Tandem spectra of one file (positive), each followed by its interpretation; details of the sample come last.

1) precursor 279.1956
93.070:12 <C7H9+>; 95.086:13 <C7H11+>; 107.086:20 <C8H11+>; 109.102:11 <C8H13+>; 119.086:13 <C9H11+>
121.065:12 <C8H9O+>; 121.101:16 <C9H13+>; 131.086:11 <C10H11+>; 133.101:11 <C10H13+>; 135.081:16 <C9H11O+>
135.117:16 <C10H15+>; 145.101:36; 147.117:11 <C11H15+>; 149.023:73; 149.096:14 <C10H13O+>
159.117:24 <C12H15+>; 163.112:60 <C11H15O+>; 187.112:12; 187.148:15 <C14H19+>; 191.107:17 <C12H15O2+>
193.122:16 <C12H17O2+>; 201.164:23 <C15H21+>; 205.122:12 <C13H17O2+>; 219.174:50 <C15H23O+>; 229.159:31 <C16H21O+>
247.169:72 <C16H23O2+>; 261.185:16 <C17H25O2+>; 279.196:100 <C17H27O3+ precursor>
Identity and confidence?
The ion is C17H27O3+. Retention 10.1 min.

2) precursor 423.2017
109.065:57 <C7H9O+>; 119.086:68 <C9H11+>; 133.101:57 <C10H13+>; 135.081:69 <C9H11O+>; 157.101:56 <C12H13+>
161.096:57 <C11H13O+>; 187.112:61 <C13H15O+>; 199.112:60 <C14H15O+>; 215.107:65 <C14H15O2+>; 225.128:76 <C16H17O+>
229.123:75 <C15H17O2+>; 239.108:69; 243.101:63; 243.139:57 <C16H19O2+>; 253.123:86
257.116:60; 267.138:66; 271.133:78 <C17H19O3+>; 285.149:88 <C18H21O3+>; 295.133:66 <C19H19O3+>
299.128:68; 313.144:100 <C19H21O4+>; 327.159:56 <C20H23O4+>; 331.154:72 <C19H23O5+>; 345.170:90 <C20H25O5+>
373.164:60; 391.178:64; 423.205:76 <C22H31O8+ precursor>
Identity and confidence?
Ion C22H31O8+, likely [M+H]+ of C22H30O8; structure open. Retention 8.7 min.

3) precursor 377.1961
105.070:30 <C8H9+>; 107.086:32 <C8H11+>; 119.086:42 <C9H11+>; 123.081:30 <C8H11O+>; 157.101:28 <C12H13+>
197.096:30 <C14H13O+>; 197.133:29 <C15H17+>; 211.112:40 <C15H15O+>; 225.091:35; 225.127:29 <C16H17O+>
239.107:32; 239.143:34 <C17H19O+>; 243.102:29 <C15H15O3+>; 243.139:33 <C16H19O2+>; 257.117:39 <C16H17O3+>
257.153:39 <C17H21O2+>; 267.103:28; 267.138:36 <C18H19O2+>; 285.113:50; 285.149:58 <C18H21O3+>
299.128:37 <C18H19O4+>; 299.164:50 <C19H23O3+>; 317.138:28 <C18H21O5+>; 317.175:40 <C19H25O4+>; 327.159:38 <C20H23O4+>
345.133:100; 345.170:54 <C20H25O5+>; 377.196:53 <C21H29O6+ precursor>
Annotation?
Ion C21H29O6+, likely [M+H]+ of C21H28O6; structure open. Retention 9.3 min.

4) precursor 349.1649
107.086:46 <C8H11+>; 119.086:47 <C9H11+>; 133.101:42 <C10H13+>; 145.101:48; 157.101:54 <C12H13+>
159.081:44 <C11H11O+>; 159.117:54 <C12H15+>; 161.096:47 <C11H13O+>; 171.117:58 <C13H15+>; 173.096:48
183.117:54 <C14H15+>; 187.112:54 <C13H15O+>; 201.091:42 <C13H13O2+>; 211.112:70 <C15H15O+>; 215.107:60 <C14H15O2+>
229.122:90 <C15H17O2+>; 239.107:42 <C16H15O2+>; 243.138:61 <C16H19O2+>; 257.117:83; 271.133:78 <C17H19O3+>
271.169:54 <C18H23O2+>; 275.128:45 <C16H19O4+>; 285.185:42; 289.144:78 <C17H21O4+>; 299.165:45
317.139:81 <C18H21O5+>; 331.191:92; 349.164:100 <C19H25O6+ precursor>
Annotation?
The ion is C19H25O6+. Retention 8.8 min.

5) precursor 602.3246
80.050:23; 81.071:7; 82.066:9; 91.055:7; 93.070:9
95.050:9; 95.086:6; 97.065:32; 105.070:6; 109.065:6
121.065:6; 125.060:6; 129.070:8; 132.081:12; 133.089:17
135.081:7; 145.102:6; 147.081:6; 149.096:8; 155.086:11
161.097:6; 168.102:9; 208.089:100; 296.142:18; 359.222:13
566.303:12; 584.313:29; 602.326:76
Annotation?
Formula candidates: C33H49NO7P+, score 0.79; C34H49ClNO6+, score 0.16. The first would be C33H48NO7P as [M+H]+. If C33H49NO7P+: fragments: 584.313 C33H47NO6P+, 566.303 C33H45NO5P+, 359.222 C22H31O4+, 296.142 C15H23NO3P+, 168.102 C9H14NO2+, 161.097 C11H13O+, 155.086 C12H11+, 149.096 C10H13O+, 147.081 C10H11O+, 135.081 C9H11O+, 132.081 C9H10N+, 129.070 C10H9+, 125.060 C7H9O2+, 121.065 C8H9O+, 109.065 C7H9O+, 105.070 C8H9+, 97.065 C6H9O+, 95.086 C7H11+, 95.050 C6H7O+, 93.070 C7H9+, 91.055 C7H7+, 82.066 C5H8N+, 81.071 C6H9+, 80.050 C5H6N+. Retention 9.9 min.

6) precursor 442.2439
93.070:37 <C7H9+>; 95.086:32 <C7H11+>; 107.086:37 <C8H11+>; 133.101:33 <C10H13+>; 145.101:31
149.096:35 <C10H13O+>; 157.101:33 <C12H13+>; 213.127:36 <C15H17O+>; 217.122:32; 227.107:35 <C15H15O2+>
241.123:46 <C16H17O2+>; 245.118:31; 255.139:63; 259.133:36; 273.148:53
283.133:47; 287.127:32; 287.164:48; 301.143:55; 315.159:92 <C19H23O4+>
329.138:35; 333.170:68 <C19H25O5+>; 343.154:55 <C20H23O5+>; 347.186:72 <C20H27O5+>; 361.164:68 <C20H25O6+>
375.181:68 <C21H27O6+>; 393.151:33; 393.194:100
Annotation?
Ion C22H36NO8+, likely [M+NH4]+ of C22H32O8; structure open. Retention 9.5 min.

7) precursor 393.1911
109.065:51 <C7H9O+>; 119.086:46 <C9H11+>; 145.102:49; 149.096:51 <C10H13O+>; 157.101:57 <C12H13+>
165.091:49 <C10H13O2+>; 171.117:54 <C13H15+>; 199.112:58 <C14H15O+>; 213.092:45 <C14H13O2+>; 213.127:73
227.107:62 <C15H15O2+>; 227.143:53; 241.122:92 <C16H17O2+>; 255.139:94 <C17H19O2+>; 259.134:47 <C16H19O3+>
269.117:54; 269.152:56; 273.113:48 <C16H17O4+>; 273.147:63; 283.133:75 <C18H19O3+>
287.128:47 <C17H19O4+>; 301.144:70 <C18H21O4+>; 315.159:100 <C19H23O4+>; 333.170:56 <C19H25O5+>; 343.153:50
361.167:65; 375.181:50 <C21H27O6+>; 393.194:75 <C21H29O7+ precursor>
What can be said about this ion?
Ion C21H29O7+, likely [M+H]+ of C21H28O7; structure open. Retention 8.7 min.

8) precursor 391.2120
81.070:13 <C6H9+>; 93.070:13 <C7H9+>; 95.086:14 <C7H11+>; 107.086:13 <C8H11+>; 109.102:13 <C8H13+>
119.086:17 <C9H11+>; 121.101:12 <C9H13+>; 133.101:13 <C10H13+>; 145.101:13; 149.023:100 <C8H5O3+>
157.101:13 <C12H13+>; 161.096:11 <C11H13O+>; 171.117:14 <C13H15+>; 183.117:11 <C14H15+>; 197.097:10 <C14H13O+>
225.128:11 <C16H17O+>; 239.143:16 <C17H19O+>; 253.159:17 <C18H21O+>; 267.138:13; 271.169:12 <C18H23O2+>
281.153:20; 299.164:22 <C19H23O3+>; 313.180:14 <C20H25O3+>; 327.160:20 <C20H23O4+>; 331.190:12 <C20H27O4+>
341.174:12; 359.185:23 <C21H27O5+>; 391.213:29 <C22H31O6+ precursor>
Which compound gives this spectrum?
Ion C22H31O6+, likely [M+H]+ of C22H30O6; structure open. Retention 10.1 min.

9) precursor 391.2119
81.070:10 <C6H9+>; 93.070:12 <C7H9+>; 95.086:12 <C7H11+>; 105.070:11 <C8H9+>; 107.086:13 <C8H11+>
109.102:10 <C8H13+>; 119.086:12 <C9H11+>; 133.101:12 <C10H13+>; 149.023:100 <C8H5O3+>; 157.101:10 <C12H13+>
183.117:11 <C14H15+>; 211.113:10 <C15H15O+>; 225.128:12 <C16H17O+>; 239.143:11 <C17H19O+>; 253.122:11
257.117:10; 257.154:10 <C17H21O2+>; 271.133:12 <C17H19O3+>; 271.168:11; 281.154:11 <C19H21O2+>
299.128:12; 299.165:19 <C19H23O3+>; 313.180:14 <C20H25O3+>; 331.153:10; 331.191:13 <C20H27O4+>
341.175:12 <C21H25O4+>; 359.187:15 <C21H27O5+>; 391.217:17
Identity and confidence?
Ion C22H31O6+, likely [M+H]+ of C22H30O6; structure open. Retention 9.7 min.

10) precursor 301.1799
81.071:19 <C6H9+>; 95.086:20 <C7H11+>; 107.086:24 <C8H11+>; 109.101:17 <C8H13+>; 119.086:27 <C9H11+>
133.101:24 <C10H13+>; 135.081:18 <C9H11O+>; 143.085:16 <C11H11+>; 145.101:26; 157.101:27 <C12H13+>
159.117:18 <C12H15+>; 171.117:23 <C13H15+>; 173.132:18 <C13H17+>; 183.117:16 <C14H15+>; 185.096:19 <C13H13O+>
195.117:16 <C15H15+>; 199.112:27 <C14H15O+>; 209.133:19 <C16H17+>; 213.127:29 <C15H17O+>; 223.148:20 <C17H19+>
227.107:21 <C15H15O2+>; 227.143:32 <C16H19O+>; 241.121:46; 241.158:45 <C17H21O+>; 269.118:26
269.154:31 <C18H21O2+>; 283.170:27 <C19H23O2+>; 301.180:100 <C19H25O3+ precursor>
Identity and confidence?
The ion is C19H25O3+. Retention 10.0 min.

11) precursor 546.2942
81.071:8 <C6H9+>; 83.086:4; 85.102:7 <C6H13+>; 95.086:15 <C7H11+>; 97.102:5 <C7H13+>
109.102:9 <C8H13+>; 111.117:4 <C8H15+>; 123.117:7 <C9H15+>; 137.133:4; 211.206:24 <C14H27O+>
229.216:6 <C14H29O2+>; 285.242:100 <C17H33O3+>; 303.253:12 <C17H35O4+>
Which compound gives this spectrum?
A weak lead: SQMG 14:0, C23H44O11S, [M+NH4]+. Retention 9.7 min.

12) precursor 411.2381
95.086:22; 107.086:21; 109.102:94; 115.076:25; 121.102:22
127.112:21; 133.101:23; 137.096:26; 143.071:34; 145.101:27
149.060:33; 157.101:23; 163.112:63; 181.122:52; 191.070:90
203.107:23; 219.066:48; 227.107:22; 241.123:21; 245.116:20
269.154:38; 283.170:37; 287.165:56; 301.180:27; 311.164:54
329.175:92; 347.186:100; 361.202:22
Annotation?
Formula candidates: C22H35O7+, score 0.60. The first would be C22H34O7 as [M+H]+. If C22H35O7+: main product ions: 361.202 C21H29O5+, 347.186 C20H27O5+, 329.175 C20H25O4+, 301.180 C19H25O3+, 283.170 C19H23O2+, 219.066 C12H11O4+, 203.107 C13H15O2+, 191.070 C11H11O3+, 181.122 C11H17O2+, 163.112 C11H15O+, 157.101 C12H13+, 149.060 C9H9O2+, 143.071 C7H11O3+, 137.096 C9H13O+, 133.101 C10H13+, 127.112 C8H15O+, 121.102 C9H13+, 115.076 C6H11O2+, 109.102 C8H13+, 107.086 C8H11+, 95.086 C7H11+. Retention 9.5 min.

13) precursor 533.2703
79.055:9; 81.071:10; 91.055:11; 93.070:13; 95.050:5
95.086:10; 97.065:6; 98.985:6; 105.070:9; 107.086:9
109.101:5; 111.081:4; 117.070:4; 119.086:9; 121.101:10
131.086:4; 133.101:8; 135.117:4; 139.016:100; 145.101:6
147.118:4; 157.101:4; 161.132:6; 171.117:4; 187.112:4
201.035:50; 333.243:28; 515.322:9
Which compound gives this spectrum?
Formula candidates: C27H42NaO9+, score 0.11. By mass alone: 161.132 C12H17+, 133.101 C10H13+, 121.101 C9H13+, 119.086 C9H11+, 107.086 C8H11+, 105.070 C8H9+, 97.065 C6H9O+, 95.086 C7H11+, 95.050 C6H7O+, 93.070 C7H9+, 91.055 C7H7+, 79.055 C6H7+. Retention 9.4 min.

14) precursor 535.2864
79.055:21 <C6H7+>; 81.071:22 <C6H9+>; 93.070:32 <C7H9+>; 95.050:24 <C6H7O+>; 95.086:37 <C7H11+>
105.070:25 <C8H9+>; 107.086:35 <C8H11+>; 109.065:28 <C7H9O+>; 109.102:22 <C8H13+>; 119.086:27 <C9H11+>
121.065:17 <C8H9O+>; 121.101:28 <C9H13+>; 123.081:20 <C8H11O+>; 131.086:19 <C10H11+>; 133.101:25 <C10H13+>
135.081:18 <C9H11O+>; 137.060:15 <C8H9O2+>; 139.016:100; 147.080:19 <C10H11O+>; 149.097:15 <C10H13O+>
159.080:15 <C11H11O+>; 161.096:21 <C11H13O+>; 165.091:16 <C10H13O2+>; 183.118:15 <C14H15+>; 187.112:16 <C13H15O+>
201.034:44; 215.107:15 <C14H15O2+>; 335.258:57 <C21H35O3+>
Which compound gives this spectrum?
Best ion formula, uncertain: C27H44NaO9+. This ion alone may not settle the call. Retention 9.7 min.

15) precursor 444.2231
93.070:23 <C7H9+>; 123.081:22 <C8H11O+>; 133.101:22 <C10H13+>; 173.096:24; 181.087:22 <C10H13O3+>
187.076:22 <C12H11O2+>; 215.107:27 <C14H15O2+>; 219.101:27; 229.086:25 <C14H13O3+>; 229.123:32 <C15H17O2+>
243.102:37 <C15H15O3+>; 247.096:27; 257.116:34; 261.111:22; 271.133:30
275.128:40; 285.113:32; 289.143:30; 303.123:45; 317.139:60 <C18H21O5+>
331.117:24 <C18H19O6+>; 335.149:52 <C18H23O6+>; 345.134:43 <C19H21O6+>; 349.165:28 <C19H25O6+>; 363.144:100
367.177:30 <C19H27O7+>; 377.157:40; 395.170:49 <C20H27O8+>
Annotation?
Ion C21H34NO9+, likely [M+NH4]+ of C21H30O9; structure open. Retention 8.8 min.

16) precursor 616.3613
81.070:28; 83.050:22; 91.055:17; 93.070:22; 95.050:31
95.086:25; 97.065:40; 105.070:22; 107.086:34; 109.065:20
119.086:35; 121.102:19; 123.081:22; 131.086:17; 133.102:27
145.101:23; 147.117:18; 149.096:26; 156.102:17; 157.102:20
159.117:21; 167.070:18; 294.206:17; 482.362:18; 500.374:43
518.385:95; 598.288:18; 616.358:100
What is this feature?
Formula candidates: C31H55NO9P+, score 0.59. The first would be C31H54NO9P as [M+H]+. If C31H55NO9P+: main product ions: 518.385 C31H52NO5+, 167.070 C9H11O3+, 159.117 C12H15+, 157.102 C12H13+, 156.102 C8H14NO2+, 149.096 C10H13O+, 147.117 C11H15+, 133.102 C10H13+, 131.086 C10H11+, 123.081 C8H11O+, 121.102 C9H13+, 119.086 C9H11+, 109.065 C7H9O+, 107.086 C8H11+, 105.070 C8H9+, 97.065 C6H9O+, 95.086 C7H11+, 95.050 C6H7O+, 93.070 C7H9+, 91.055 C7H7+, 83.050 C5H7O+, 81.070 C6H9+. Losses from the precursor: H3PO4 to 518.385. Retention 9.8 min.

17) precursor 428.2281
115.076:5 <C6H11O2+>; 121.101:5 <C9H13+>; 125.060:12 <C7H9O2+>; 143.070:7 <C7H11O3+>; 157.101:5 <C12H13+>
163.112:20 <C11H15O+>; 181.122:100 <C11H17O2+>; 199.112:5 <C14H15O+>; 227.108:6 <C15H15O2+>; 241.123:8
245.117:5; 259.133:7; 269.117:6; 273.112:6; 273.148:6
287.127:7; 301.143:11 <C18H21O4+>; 305.138:5; 319.154:10; 329.138:6
329.175:13 <C20H25O4+>; 333.169:7; 347.148:9; 347.186:6 <C20H27O5+>; 351.180:5 <C19H27O6+>
361.163:6; 361.201:12; 379.174:12
Which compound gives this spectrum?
Best ion formula, uncertain: C21H34NO8+. Retention 9.3 min.

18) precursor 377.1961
81.071:70 <C6H9+>; 93.070:51 <C7H9+>; 95.086:70 <C7H11+>; 107.086:53 <C8H11+>; 119.086:66 <C9H11+>
121.102:46 <C9H13+>; 133.101:56 <C10H13+>; 135.080:60 <C9H11O+>; 145.101:52; 157.101:64 <C12H13+>
159.117:59 <C12H15+>; 161.096:46 <C11H13O+>; 171.117:51 <C13H15+>; 183.117:44 <C14H15+>; 197.132:62 <C15H17+>
211.112:45 <C15H15O+>; 211.148:46 <C16H19+>; 225.127:57 <C16H17O+>; 229.122:56 <C15H17O2+>; 239.143:65 <C17H19O+>
243.138:52 <C16H19O2+>; 257.154:71 <C17H21O2+>; 267.138:63 <C18H19O2+>; 285.149:85 <C18H21O3+>; 299.164:74 <C19H23O3+>
317.175:49 <C19H25O4+>; 345.170:100 <C20H25O5+>; 377.198:60 <C21H29O6+ precursor>
Identity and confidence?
Ion C21H29O6+, likely [M+H]+ of C21H28O6; structure open. Class: Prenol lipids. Retention 9.9 min.

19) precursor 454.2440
105.070:38 <C8H9+>; 107.086:42 <C8H11+>; 119.086:40 <C9H11+>; 121.102:35 <C9H13+>; 133.101:44 <C10H13+>
157.101:40 <C12H13+>; 225.128:38 <C16H17O+>; 239.144:40 <C17H19O+>; 267.138:51; 285.113:38
285.149:43; 299.164:61; 309.149:38 <C20H21O3+>; 313.144:47; 317.176:35 <C19H25O4+>
327.122:34; 327.159:79 <C20H23O4+>; 345.133:41; 345.170:65 <C20H25O5+>; 355.155:42 <C21H23O5+>
359.186:78 <C21H27O5+>; 373.165:55 <C21H25O6+>; 377.155:43; 377.199:40; 387.180:68 <C22H27O6+>
405.151:44; 405.197:100; 419.208:58 <C23H31O7+>
What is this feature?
Ion C23H36NO8+, likely [M+NH4]+ of C23H32O8; structure open. Retention 9.2 min.

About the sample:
Source given for the study: environmental samples
Instrument: Q Exactive
Preparation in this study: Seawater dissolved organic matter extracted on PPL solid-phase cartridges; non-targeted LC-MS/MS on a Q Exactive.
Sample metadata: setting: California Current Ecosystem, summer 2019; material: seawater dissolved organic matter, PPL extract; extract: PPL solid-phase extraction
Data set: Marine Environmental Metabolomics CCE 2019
